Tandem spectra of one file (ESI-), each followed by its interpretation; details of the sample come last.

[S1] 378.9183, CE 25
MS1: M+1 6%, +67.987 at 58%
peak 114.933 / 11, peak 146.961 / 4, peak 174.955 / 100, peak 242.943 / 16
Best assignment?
Reads as inorganic or metal-containing ion. Confidence 0.80. RT 269 s.

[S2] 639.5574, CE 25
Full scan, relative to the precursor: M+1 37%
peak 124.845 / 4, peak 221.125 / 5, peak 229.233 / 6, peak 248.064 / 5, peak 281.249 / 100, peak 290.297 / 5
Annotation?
Ion formula probably C39H75O6-. RT 265 s.
Assigned peaks: 281.249 C18H33O2-

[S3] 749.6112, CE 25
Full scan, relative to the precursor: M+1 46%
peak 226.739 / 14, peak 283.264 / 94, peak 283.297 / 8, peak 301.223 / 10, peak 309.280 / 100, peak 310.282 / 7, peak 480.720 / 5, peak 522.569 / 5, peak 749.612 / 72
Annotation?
Tentative formulas, best first: C49H81O5- (54% of fragment height). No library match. RT 273 s.

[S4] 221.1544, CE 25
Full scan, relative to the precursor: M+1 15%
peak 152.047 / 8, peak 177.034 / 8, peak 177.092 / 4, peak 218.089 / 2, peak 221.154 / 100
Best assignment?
The ion is C14H21O2-. Possibly formed in the source. RT 281 s.

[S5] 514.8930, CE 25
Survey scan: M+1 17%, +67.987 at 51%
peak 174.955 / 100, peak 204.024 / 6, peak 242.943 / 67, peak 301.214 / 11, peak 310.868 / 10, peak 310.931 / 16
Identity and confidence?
Reads as inorganic or metal-containing ion. Confidence 0.80. RT 283 s.

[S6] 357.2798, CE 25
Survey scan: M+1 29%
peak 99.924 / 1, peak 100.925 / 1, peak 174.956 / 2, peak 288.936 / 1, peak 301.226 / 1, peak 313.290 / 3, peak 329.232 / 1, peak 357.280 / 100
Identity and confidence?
Tentatively the lipid FA 24:5 (C24H38O2, [M-H]-). RT 264 s.

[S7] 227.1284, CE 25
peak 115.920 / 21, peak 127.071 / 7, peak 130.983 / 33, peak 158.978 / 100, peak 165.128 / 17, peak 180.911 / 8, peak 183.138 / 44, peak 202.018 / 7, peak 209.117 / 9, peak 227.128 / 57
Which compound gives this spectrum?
The ion is C12H19O4-. The spectrum may be mixed. RT 285 s.

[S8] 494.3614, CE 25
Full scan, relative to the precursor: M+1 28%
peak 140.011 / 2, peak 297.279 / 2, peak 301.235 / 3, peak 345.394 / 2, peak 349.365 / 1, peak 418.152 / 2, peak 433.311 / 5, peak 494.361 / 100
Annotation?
Ion formula probably C25H53NO6P-. This scan alone may not settle the call. RT 299 s.

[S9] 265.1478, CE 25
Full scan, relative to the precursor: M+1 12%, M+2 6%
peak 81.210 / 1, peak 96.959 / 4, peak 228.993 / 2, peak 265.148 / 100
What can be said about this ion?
The ion is C12H25O4S-. This scan alone may not settle the call. RT 290 s.

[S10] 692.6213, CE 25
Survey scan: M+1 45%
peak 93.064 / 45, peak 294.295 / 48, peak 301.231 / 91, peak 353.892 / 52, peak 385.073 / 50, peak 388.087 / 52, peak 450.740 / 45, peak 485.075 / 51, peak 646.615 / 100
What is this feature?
Ion formula probably C43H82NO5-. Some main peaks are unassigned, so the spectrum may be mixed. RT 291 s.

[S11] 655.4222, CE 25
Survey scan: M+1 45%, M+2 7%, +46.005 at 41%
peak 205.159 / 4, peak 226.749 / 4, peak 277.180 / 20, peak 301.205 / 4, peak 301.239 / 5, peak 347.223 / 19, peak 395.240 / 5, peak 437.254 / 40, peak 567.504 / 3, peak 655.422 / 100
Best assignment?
Tentatively CC(C)(C)c1cc(CCC(=O)OCC(CO)(CO)COC(=O)CCc2cc(C(C)(C)C)c(O)c(C(C)(C)C)c2)cc(C(C)(C)C)c1O or a related isomer (C39H60O8, [M-H]-). Likely class: Benzene and substituted derivatives. Confidence 0.52. RT 298 s.
Assigned peaks: 205.159 C14H21O-; 277.180 C17H25O3-; 301.239 C17H33O4-; 347.223 C21H31O4-; 437.254 C24H37O7-; 655.422 C39H59O8- (precursor)
Possible structures for C39H60O8 [M-H]- (probability): CC(C)(C)c1cc(CCC(=O)OCC(CO)(CO)COC(=O)CCc2cc(C(C)(C)C)c(O)c(C(C)(C)C)c2)cc(C(C)(C)C)c1O 37%; other 63%

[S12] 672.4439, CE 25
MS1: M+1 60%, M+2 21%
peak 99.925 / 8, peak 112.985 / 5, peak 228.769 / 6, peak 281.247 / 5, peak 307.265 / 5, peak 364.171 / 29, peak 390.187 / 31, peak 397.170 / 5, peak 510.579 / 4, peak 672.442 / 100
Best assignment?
Tentative formulas, best first: C34H62N3O10- (65% of fragment height). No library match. RT 283 s.

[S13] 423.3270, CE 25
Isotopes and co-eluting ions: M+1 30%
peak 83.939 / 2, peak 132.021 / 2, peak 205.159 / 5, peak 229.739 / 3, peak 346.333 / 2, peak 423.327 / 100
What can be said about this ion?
Likely formula C29H44O2 ([M-H]-, ion C29H43O2-). RT 292 s.

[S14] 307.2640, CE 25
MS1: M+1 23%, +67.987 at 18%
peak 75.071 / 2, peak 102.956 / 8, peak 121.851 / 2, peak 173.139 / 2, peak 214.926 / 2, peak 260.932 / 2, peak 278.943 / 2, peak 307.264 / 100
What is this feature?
Ion formula probably C20H35O2-. This scan alone may not settle the call. RT 281 s.

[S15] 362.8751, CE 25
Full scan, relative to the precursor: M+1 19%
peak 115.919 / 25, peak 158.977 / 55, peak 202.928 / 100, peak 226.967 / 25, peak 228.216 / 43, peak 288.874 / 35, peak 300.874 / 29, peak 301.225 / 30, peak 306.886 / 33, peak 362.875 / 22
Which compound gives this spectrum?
Reads as inorganic or metal-containing ion. This scan alone may not settle the call. Confidence 0.78. RT 298 s.

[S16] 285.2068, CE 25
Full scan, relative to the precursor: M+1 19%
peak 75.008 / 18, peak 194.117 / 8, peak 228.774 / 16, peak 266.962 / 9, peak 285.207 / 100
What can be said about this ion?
The ion is C16H29O4-. This scan alone may not settle the call. RT 293 s.

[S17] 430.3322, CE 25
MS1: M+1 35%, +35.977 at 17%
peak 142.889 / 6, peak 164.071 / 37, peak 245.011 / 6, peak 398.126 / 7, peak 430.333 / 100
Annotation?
Ion formula probably C27H44NO3-. This scan alone may not settle the call. Confidence 0.86. RT 297 s.
Assigned peaks: 164.071 C9H10NO2-; 430.333 C27H44NO3- (precursor)
Possible structures for C27H45NO3 [M-H]- (probability): N-Stearoyl phenylalanine, CCCCCCCCCCCCCCCCCC(=O)NC(Cc1ccccc1)C(=O)O 30%; other 70%

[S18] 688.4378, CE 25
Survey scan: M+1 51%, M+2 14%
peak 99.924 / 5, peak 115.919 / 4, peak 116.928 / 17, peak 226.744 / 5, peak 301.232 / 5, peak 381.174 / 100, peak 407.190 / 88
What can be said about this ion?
Tentative formulas, best first: C46H58NO4- (47% of fragment height). The first would be C46H59NO4 as [M-H]-. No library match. RT 281 s.

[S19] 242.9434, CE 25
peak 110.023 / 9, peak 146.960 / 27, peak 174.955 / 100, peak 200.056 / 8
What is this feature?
Reads as inorganic or metal-containing ion. Confidence 0.80. The spectrum may be mixed. RT 298 s.

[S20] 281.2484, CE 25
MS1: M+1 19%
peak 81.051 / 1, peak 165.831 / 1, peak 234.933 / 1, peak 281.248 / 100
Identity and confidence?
Ion formula probably C18H33O2-. RT 291 s.

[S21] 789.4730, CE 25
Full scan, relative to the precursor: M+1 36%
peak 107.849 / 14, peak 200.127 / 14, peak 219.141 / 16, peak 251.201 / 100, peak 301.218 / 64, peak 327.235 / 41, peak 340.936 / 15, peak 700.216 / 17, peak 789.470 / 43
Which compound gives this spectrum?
The ion is C44H70O10P-. This scan alone may not settle the call. RT 290 s.

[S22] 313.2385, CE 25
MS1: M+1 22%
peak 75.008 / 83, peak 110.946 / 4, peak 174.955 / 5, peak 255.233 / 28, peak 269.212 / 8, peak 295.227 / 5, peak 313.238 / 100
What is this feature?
Likely formula C18H34O4 ([M-H]-, ion C18H33O4-). RT 265 s.

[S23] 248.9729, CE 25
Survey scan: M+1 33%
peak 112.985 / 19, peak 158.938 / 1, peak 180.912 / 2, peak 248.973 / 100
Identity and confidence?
Reads as inorganic or metal-containing ion. This scan alone may not settle the call. Confidence 0.78. RT 262 s.

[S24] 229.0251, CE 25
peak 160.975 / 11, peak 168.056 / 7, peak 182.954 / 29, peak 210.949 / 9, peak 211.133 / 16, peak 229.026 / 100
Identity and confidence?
Reads as inorganic or metal-containing ion. This scan alone may not settle the call. Confidence 0.78. The spectrum may be mixed. RT 297 s.

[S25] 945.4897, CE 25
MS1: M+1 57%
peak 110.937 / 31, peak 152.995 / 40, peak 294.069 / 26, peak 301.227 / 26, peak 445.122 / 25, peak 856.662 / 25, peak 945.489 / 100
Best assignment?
Likely DLCL 36:4, CCCCCC=CC=CCCCCCCCCC(=O)OCC(O)COP(=O)(O)OCC(O)COP(=O)(O)OCC(O)COC(=O)CCCCCCCCC=CC=CCCCCC or a close isomer (C45H82O15P2, [M+Na-2H]-). Likely class: Glycerophospholipids. Another ion of the same compound would help confirm this. Confidence 0.88. RT 295 s.

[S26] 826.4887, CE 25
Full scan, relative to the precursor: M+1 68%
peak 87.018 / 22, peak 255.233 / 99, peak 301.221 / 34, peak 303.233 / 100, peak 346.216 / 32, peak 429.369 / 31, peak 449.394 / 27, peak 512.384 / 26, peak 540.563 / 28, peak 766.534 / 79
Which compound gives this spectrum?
Tentatively the lipid PS 35:5 (C41H70NO10P, [M+CH3COO]-). Confidence 0.59. RT 273 s.
Assigned peaks: 255.233 C16H31O2-; 303.233 C20H31O2-; 346.216 C17H33NO4P-

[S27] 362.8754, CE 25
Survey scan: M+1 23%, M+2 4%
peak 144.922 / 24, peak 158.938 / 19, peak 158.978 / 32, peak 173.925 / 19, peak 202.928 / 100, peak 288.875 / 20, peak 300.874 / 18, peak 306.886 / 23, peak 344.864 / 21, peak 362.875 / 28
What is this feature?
Reads as inorganic or metal-containing ion. Confidence 0.80. RT 263 s.

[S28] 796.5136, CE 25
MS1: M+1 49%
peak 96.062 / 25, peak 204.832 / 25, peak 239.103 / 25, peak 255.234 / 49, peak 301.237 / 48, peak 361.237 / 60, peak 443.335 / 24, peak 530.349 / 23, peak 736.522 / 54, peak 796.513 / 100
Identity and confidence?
Tentatively the lipid PS 37:4 (C43H76NO10P, [M-H]-). RT 295 s.

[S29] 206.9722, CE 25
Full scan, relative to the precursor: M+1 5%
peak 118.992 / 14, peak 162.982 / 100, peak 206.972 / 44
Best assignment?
Reads as inorganic or metal-containing ion. This scan alone may not settle the call. Confidence 0.78. RT 279 s.

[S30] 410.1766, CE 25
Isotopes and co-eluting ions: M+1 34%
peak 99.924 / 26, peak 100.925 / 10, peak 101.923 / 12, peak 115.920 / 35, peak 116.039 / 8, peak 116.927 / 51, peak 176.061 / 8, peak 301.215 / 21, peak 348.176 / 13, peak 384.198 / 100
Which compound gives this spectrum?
Reads as iron adduct ion (FeC17H37NO4Cl-). Confidence 0.70. RT 284 s.

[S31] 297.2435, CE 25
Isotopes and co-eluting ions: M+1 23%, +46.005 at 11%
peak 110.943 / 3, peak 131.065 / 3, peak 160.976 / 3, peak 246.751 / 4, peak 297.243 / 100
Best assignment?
Ion formula probably C18H33O3-. RT 281 s.

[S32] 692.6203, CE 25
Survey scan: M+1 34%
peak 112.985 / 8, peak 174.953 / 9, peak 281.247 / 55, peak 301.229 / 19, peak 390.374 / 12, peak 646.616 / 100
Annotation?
The ion is C43H82NO5-. RT 266 s.

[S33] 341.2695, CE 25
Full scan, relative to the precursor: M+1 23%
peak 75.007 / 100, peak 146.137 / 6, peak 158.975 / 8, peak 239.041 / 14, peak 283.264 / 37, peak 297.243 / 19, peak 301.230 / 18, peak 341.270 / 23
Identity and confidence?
The ion is C20H37O4-. This scan alone may not settle the call. RT 283 s.

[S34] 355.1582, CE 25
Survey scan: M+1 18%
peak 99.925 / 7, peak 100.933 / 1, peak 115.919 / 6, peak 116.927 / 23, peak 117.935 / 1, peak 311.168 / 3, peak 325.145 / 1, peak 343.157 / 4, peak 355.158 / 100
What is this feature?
Reads as iron adduct ion (FeC17H31O4-). Confidence 0.54. RT 285 s.

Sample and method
Species: Mus musculus
Mass spectrometer: Thermo Q Exactive Plus Orbitrap
Method: negative mode, reversed phase C18
Treatment: 24 h fasting, no NAC
Genotype: wild type
Material: liver
Run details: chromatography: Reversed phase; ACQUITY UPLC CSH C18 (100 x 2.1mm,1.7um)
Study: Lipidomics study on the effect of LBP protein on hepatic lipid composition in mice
